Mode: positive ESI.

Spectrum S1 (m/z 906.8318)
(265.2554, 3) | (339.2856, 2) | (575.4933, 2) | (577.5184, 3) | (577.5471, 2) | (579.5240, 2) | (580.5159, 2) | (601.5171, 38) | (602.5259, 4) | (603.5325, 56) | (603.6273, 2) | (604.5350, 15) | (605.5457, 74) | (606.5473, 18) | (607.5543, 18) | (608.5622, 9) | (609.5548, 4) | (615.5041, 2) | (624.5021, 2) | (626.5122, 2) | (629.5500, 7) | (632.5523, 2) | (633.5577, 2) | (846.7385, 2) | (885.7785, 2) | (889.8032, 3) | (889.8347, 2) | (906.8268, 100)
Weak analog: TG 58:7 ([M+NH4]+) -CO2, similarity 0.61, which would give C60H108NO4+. Eluted at 10.7 min.

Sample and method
Species named by the depositors: Homo sapiens/Rattus norvegicus
Method: QTOF positive mode
Study: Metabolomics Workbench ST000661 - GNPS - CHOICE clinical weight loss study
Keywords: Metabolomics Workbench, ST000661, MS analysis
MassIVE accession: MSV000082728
